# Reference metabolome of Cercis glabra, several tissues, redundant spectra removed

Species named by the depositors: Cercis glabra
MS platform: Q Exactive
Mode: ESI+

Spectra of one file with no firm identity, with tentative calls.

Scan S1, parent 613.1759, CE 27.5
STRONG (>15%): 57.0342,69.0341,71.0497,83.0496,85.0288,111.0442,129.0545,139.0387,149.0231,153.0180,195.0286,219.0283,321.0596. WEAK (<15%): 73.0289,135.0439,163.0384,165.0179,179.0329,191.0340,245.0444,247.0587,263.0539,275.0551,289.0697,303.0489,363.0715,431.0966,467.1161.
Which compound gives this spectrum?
[M+H]+ of C27H32O16; a weak lead is CC1OC(Oc2c(O)cc(C3Oc4cc(O)cc(O)c4C(=O)C3OC3OC(C)C(O)C(O)C3O)cc2O)C(O)C(O)C1O or something close to it. Likely class: Flavonoids. (p = 0.51).
Annotated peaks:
  431.0966 = C21H19O10+
  363.0715 = C17H15O9+
  321.0596 = C15H13O8+
  303.0489 = C15H11O7+
  289.0697 = C15H13O6+
  275.0551 = C14H11O6+
  245.0444 = C13H9O5+
  219.0283 = C11H7O5+
  195.0286 = C9H7O5+
  191.0340 = C10H7O4+
  165.0179 = C8H5O4+
  163.0384 = C9H7O3+
  153.0180 = C7H5O4+
  149.0231 = C8H5O3+
  139.0387 = C7H7O3+
  135.0439 = C8H7O2+
  129.0545 = C6H9O3+
  111.0442 = C6H7O2+
  85.0288 = C4H5O2+
  83.0496 = C5H7O+
  73.0289 = C3H5O2+
  71.0497 = C4H7O+
  69.0341 = C4H5O+
  57.0342 = C3H5O+

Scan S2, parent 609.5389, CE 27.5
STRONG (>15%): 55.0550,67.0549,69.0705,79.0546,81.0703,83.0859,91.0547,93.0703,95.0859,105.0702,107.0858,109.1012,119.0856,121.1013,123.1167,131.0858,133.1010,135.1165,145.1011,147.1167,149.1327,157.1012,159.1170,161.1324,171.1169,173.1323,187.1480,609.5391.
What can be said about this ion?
Formula candidates: C45H69+, score 0.72. If C45H69+: fragments: 187.1480 C14H19+, 173.1323 C13H17+, 171.1169 C13H15+, 161.1324 C12H17+, 159.1170 C12H15+, 157.1012 C12H13+, 149.1327 C11H17+, 147.1167 C11H15+, 145.1011 C11H13+, 135.1165 C10H15+, 133.1010 C10H13+, 131.0858 C10H11+, 123.1167 C9H15+, 121.1013 C9H13+, 119.0856 C9H11+, 109.1012 C8H13+, 107.0858 C8H11+, 105.0702 C8H9+, 95.0859 C7H11+, 93.0703 C7H9+, 91.0547 C7H7+, 83.0859 C6H11+, 81.0703 C6H9+, 79.0546 C6H7+, 69.0705 C5H9+, 67.0549 C5H7+, 55.0550 C4H7+. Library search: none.

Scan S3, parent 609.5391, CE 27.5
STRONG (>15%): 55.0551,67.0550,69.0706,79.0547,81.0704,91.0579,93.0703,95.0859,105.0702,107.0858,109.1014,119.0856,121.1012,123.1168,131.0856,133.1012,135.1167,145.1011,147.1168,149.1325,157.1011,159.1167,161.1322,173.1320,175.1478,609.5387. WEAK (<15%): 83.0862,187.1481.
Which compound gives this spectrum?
Formula candidates: C45H69+, score 0.69. If C45H69+: fragment formulas: 187.1481 C14H19+, 175.1478 C13H19+, 173.1320 C13H17+, 161.1322 C12H17+, 159.1167 C12H15+, 157.1011 C12H13+, 149.1325 C11H17+, 147.1168 C11H15+, 145.1011 C11H13+, 135.1167 C10H15+, 133.1012 C10H13+, 131.0856 C10H11+, 123.1168 C9H15+, 121.1012 C9H13+, 119.0856 C9H11+, 109.1014 C8H13+, 107.0858 C8H11+, 105.0702 C8H9+, 95.0859 C7H11+, 93.0703 C7H9+, 83.0862 C6H11+, 81.0704 C6H9+, 79.0547 C6H7+, 69.0706 C5H9+, 67.0550 C5H7+, 55.0551 C4H7+. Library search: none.

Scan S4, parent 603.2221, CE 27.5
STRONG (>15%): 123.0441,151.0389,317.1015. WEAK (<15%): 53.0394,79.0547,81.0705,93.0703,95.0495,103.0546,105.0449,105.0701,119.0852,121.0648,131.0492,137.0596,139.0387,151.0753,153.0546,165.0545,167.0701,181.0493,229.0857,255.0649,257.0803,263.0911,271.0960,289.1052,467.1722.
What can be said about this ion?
Formula candidates: C34H35O10+, score 0.55. If right, neutral C34H34O10, [M+H]+. If C34H35O10+: peaks explained: 317.1015 C17H17O6+, 181.0493 C9H9O4+, 165.0545 C9H9O3+, 153.0546 C8H9O3+, 151.0753 C9H11O2+, 151.0389 C8H7O3+, 137.0596 C8H9O2+, 123.0441 C7H7O2+, 95.0495 C6H7O+. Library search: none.

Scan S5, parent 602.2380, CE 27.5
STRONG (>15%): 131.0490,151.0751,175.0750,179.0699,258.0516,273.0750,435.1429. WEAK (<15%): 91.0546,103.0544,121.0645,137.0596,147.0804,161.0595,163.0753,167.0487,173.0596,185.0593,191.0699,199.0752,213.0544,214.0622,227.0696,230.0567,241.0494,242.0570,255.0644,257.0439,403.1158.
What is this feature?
Formula candidates: C34H36NO9+, score 0.51. If right, neutral C34H35NO9, [M+H]+. If C34H36NO9+: peaks explained: 435.1429 C25H23O7+, 273.0750 C15H13O5+, 255.0644 C15H11O4+, 241.0494 C14H9O4+, 227.0696 C14H11O3+, 213.0544 C13H9O3+, 199.0752 C13H11O2+, 185.0593 C12H9O2+, 179.0699 C10H11O3+, 175.0750 C11H11O2+, 173.0596 C11H9O2+, 161.0595 C10H9O2+, 151.0751 C9H11O2+, 147.0804 C10H11O+, 137.0596 C8H9O2+, 131.0490 C9H7O+, 103.0544 C8H7+. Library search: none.

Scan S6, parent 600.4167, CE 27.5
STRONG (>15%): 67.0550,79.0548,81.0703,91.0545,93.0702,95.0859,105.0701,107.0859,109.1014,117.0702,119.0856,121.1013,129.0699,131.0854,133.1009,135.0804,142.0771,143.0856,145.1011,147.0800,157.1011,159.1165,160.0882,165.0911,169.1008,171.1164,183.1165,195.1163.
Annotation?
Low-mass fragments fit 171.1164 C13H15+, 169.1008 C13H13+, 159.1165 C12H15+, 157.1011 C12H13+, 145.1011 C11H13+, 143.0856 C11H11+, 135.0804 C9H11O+, 133.1009 C10H13+, 131.0854 C10H11+, 129.0699 C10H9+, 121.1013 C9H13+, 119.0856 C9H11+, 117.0702 C9H9+, 109.1014 C8H13+, 107.0859 C8H11+, 105.0701 C8H9+, 95.0859 C7H11+, 93.0702 C7H9+, 91.0545 C7H7+, 81.0703 C6H9+, 79.0548 C6H7+, 67.0550 C5H7+. Formula candidates: C36H59NO4P+, score 0.19. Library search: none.

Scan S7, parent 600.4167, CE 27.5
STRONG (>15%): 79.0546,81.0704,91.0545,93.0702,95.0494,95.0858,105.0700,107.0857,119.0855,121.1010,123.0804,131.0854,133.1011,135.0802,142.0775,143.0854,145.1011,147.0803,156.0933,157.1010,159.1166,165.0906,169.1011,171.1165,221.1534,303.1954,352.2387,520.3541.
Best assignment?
Low-mass fragments fit 171.1165 C13H15+, 169.1011 C13H13+, 159.1166 C12H15+, 157.1010 C12H13+, 145.1011 C11H13+, 143.0854 C11H11+, 133.1011 C10H13+, 131.0854 C10H11+, 123.0804 C8H11O+, 121.1010 C9H13+, 119.0855 C9H11+, 107.0857 C8H11+, 105.0700 C8H9+, 95.0858 C7H11+, 95.0494 C6H7O+, 93.0702 C7H9+, 91.0545 C7H7+, 81.0704 C6H9+, 79.0546 C6H7+. Formula candidates: C36H59NO4P+, score 0.20. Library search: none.

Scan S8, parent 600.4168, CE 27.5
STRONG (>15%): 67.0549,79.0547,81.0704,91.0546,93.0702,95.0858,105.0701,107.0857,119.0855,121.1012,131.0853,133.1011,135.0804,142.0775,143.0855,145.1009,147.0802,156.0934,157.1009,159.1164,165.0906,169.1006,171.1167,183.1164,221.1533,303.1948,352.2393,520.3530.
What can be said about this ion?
Low-mass fragments fit 171.1167 C13H15+, 169.1006 C13H13+, 159.1164 C12H15+, 157.1009 C12H13+, 145.1009 C11H13+, 143.0855 C11H11+, 135.0804 C9H11O+, 133.1011 C10H13+, 131.0853 C10H11+, 121.1012 C9H13+, 119.0855 C9H11+, 107.0857 C8H11+, 105.0701 C8H9+, 95.0858 C7H11+, 93.0702 C7H9+, 91.0546 C7H7+, 81.0704 C6H9+, 79.0547 C6H7+, 67.0549 C5H7+. Formula candidates: C36H59NO4P+, score 0.20. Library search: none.

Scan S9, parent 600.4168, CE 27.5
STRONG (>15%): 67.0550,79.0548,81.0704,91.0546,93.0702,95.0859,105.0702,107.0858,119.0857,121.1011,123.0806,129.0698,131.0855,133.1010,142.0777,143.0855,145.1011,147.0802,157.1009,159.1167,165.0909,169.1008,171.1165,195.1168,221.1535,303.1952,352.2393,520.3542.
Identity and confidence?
Low-mass fragments fit 171.1165 C13H15+, 169.1008 C13H13+, 159.1167 C12H15+, 157.1009 C12H13+, 145.1011 C11H13+, 143.0855 C11H11+, 133.1010 C10H13+, 131.0855 C10H11+, 129.0698 C10H9+, 123.0806 C8H11O+, 121.1011 C9H13+, 119.0857 C9H11+, 107.0858 C8H11+, 105.0702 C8H9+, 95.0859 C7H11+, 93.0702 C7H9+, 91.0546 C7H7+, 81.0704 C6H9+, 79.0548 C6H7+, 67.0550 C5H7+. Formula candidates: C36H59NO4P+, score 0.22. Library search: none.

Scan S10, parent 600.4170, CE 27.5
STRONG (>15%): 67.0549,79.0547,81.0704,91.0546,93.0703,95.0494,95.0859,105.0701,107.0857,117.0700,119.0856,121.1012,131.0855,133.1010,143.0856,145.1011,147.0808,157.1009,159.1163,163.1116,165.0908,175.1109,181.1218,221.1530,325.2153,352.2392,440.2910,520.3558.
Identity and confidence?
Low-mass fragments fit 159.1163 C12H15+, 157.1009 C12H13+, 145.1011 C11H13+, 143.0856 C11H11+, 133.1010 C10H13+, 131.0855 C10H11+, 121.1012 C9H13+, 119.0856 C9H11+, 117.0700 C9H9+, 107.0857 C8H11+, 105.0701 C8H9+, 95.0859 C7H11+, 95.0494 C6H7O+, 93.0703 C7H9+, 91.0546 C7H7+, 81.0704 C6H9+, 79.0547 C6H7+, 67.0549 C5H7+. Formula candidates: C36H59NO4P+, score 0.23. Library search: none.

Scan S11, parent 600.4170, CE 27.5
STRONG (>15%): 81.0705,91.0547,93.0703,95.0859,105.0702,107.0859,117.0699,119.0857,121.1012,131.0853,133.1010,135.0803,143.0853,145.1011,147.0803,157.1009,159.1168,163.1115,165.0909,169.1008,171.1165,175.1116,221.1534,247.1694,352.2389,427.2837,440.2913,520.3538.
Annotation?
Low-mass fragments fit 171.1165 C13H15+, 169.1008 C13H13+, 159.1168 C12H15+, 157.1009 C12H13+, 145.1011 C11H13+, 143.0853 C11H11+, 133.1010 C10H13+, 131.0853 C10H11+, 121.1012 C9H13+, 119.0857 C9H11+, 117.0699 C9H9+, 107.0859 C8H11+, 105.0702 C8H9+, 95.0859 C7H11+, 93.0703 C7H9+, 91.0547 C7H7+, 81.0705 C6H9+. Formula candidates: C36H59NO4P+, score 0.23. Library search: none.

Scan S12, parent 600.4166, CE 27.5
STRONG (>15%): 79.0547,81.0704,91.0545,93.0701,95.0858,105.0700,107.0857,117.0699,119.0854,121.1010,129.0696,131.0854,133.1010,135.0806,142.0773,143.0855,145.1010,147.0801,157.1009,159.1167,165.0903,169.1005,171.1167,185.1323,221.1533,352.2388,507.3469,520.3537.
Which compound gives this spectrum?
Low-mass fragments fit 171.1167 C13H15+, 159.1167 C12H15+, 157.1009 C12H13+, 145.1010 C11H13+, 143.0855 C11H11+, 135.0806 C9H11O+, 133.1010 C10H13+, 131.0854 C10H11+, 129.0696 C10H9+, 121.1010 C9H13+, 119.0854 C9H11+, 117.0699 C9H9+, 107.0857 C8H11+, 105.0700 C8H9+, 95.0858 C7H11+, 93.0701 C7H9+, 91.0545 C7H7+, 81.0704 C6H9+, 79.0547 C6H7+. No formula scored well. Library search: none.

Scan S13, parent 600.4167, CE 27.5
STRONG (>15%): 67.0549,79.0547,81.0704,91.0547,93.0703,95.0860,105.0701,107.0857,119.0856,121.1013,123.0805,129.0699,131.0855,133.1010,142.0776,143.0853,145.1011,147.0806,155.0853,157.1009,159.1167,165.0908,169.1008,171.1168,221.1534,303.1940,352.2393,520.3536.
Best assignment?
Low-mass fragments fit 171.1168 C13H15+, 169.1008 C13H13+, 159.1167 C12H15+, 157.1009 C12H13+, 155.0853 C12H11+, 145.1011 C11H13+, 143.0853 C11H11+, 133.1010 C10H13+, 131.0855 C10H11+, 129.0699 C10H9+, 123.0805 C8H11O+, 121.1013 C9H13+, 119.0856 C9H11+, 107.0857 C8H11+, 105.0701 C8H9+, 95.0860 C7H11+, 93.0703 C7H9+, 91.0547 C7H7+, 81.0704 C6H9+, 79.0547 C6H7+, 67.0549 C5H7+. No formula scored well. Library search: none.

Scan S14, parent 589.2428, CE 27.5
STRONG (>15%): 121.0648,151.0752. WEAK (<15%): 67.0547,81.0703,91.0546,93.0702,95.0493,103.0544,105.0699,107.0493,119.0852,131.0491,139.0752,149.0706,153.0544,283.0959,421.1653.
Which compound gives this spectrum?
Formula candidates: C34H37O9+, score 0.66; C22H41N2O16+, score 0.10. If right, neutral C34H36O9, [M+H]+. If C34H37O9+: peaks explained: 153.0544 C8H9O3+, 151.0752 C9H11O2+, 139.0752 C8H11O2+, 131.0491 C9H7O+, 121.0648 C8H9O+, 107.0493 C7H7O+, 91.0546 C7H7+. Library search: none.

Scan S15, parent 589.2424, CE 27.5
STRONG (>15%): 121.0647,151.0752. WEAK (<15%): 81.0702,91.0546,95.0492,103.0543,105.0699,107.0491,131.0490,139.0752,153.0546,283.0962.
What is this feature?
Formula candidates: C34H37O9+, score 0.59. If right, neutral C34H36O9, [M+H]+. If C34H37O9+: assigned ions: 153.0546 C8H9O3+, 151.0752 C9H11O2+, 139.0752 C8H11O2+, 131.0490 C9H7O+, 121.0647 C8H9O+, 107.0491 C7H7O+, 91.0546 C7H7+. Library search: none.

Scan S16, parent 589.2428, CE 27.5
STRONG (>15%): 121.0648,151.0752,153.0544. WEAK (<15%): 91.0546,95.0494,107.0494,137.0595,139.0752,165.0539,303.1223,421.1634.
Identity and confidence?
Formula candidates: C34H37O9+, score 0.69. If right, neutral C34H36O9, [M+H]+. If C34H37O9+: fragment formulas: 153.0544 C8H9O3+, 151.0752 C9H11O2+, 139.0752 C8H11O2+, 137.0595 C8H9O2+, 121.0648 C8H9O+, 107.0494 C7H7O+, 91.0546 C7H7+. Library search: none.

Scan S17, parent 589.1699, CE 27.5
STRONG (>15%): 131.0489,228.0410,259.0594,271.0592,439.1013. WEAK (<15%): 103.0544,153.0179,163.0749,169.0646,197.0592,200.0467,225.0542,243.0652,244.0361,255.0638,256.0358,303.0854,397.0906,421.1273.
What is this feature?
Best ion formula, uncertain: C32H29O11+. (p = 0.81).
Annotated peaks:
  439.1013 = C23H19O9+
  421.1273 = C24H21O7+
  303.0854 = C16H15O6+
  271.0592 = C15H11O5+
  259.0594 = C14H11O5+
  228.0410 = C13H8O4+•
  163.0749 = C10H11O2+
  153.0179 = C7H5O4+
  131.0489 = C9H7O+
  103.0544 = C8H7+

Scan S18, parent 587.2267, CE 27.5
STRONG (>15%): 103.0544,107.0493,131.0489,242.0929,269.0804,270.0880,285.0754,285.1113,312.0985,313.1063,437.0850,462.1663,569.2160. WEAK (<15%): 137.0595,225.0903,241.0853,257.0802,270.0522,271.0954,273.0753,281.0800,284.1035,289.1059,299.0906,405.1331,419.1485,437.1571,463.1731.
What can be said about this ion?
Neutral losses: H2O to 569.2160. Formula candidates: C26H39N2O11S+, score 0.56. If C26H39N2O11S+: fragments: 569.2160 C26H37N2O10S+, 437.1571 C20H25N2O9+, 437.0850 C15H21N2O11S+, 271.0954 C8H19N2O6S+, 137.0595 C8H9O2+, 131.0489 C9H7O+, 107.0493 C7H7O+, 103.0544 C8H7+. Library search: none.

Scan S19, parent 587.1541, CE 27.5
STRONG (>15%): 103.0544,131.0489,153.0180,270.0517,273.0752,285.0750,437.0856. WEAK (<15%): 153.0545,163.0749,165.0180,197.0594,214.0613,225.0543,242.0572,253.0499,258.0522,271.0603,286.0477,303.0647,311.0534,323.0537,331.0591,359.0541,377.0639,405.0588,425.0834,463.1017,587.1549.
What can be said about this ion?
Likely formula C32H26O11 ([M+H]+, ion C32H27O11+). (p = 0.82).
Annotated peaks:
  587.1549 = C32H27O11+ precursor
  437.0856 = C23H17O9+
  359.0541 = C21H11O6+
  331.0591 = C20H11O5+
  285.0750 = C16H13O5+
  273.0752 = C15H13O5+
  271.0603 = C15H11O5+
  270.0517 = C15H10O5+•
  258.0522 = C14H10O5+•
  225.0543 = C14H9O3+
  153.0180 = C7H5O4+
  131.0489 = C9H7O+
  103.0544 = C8H7+
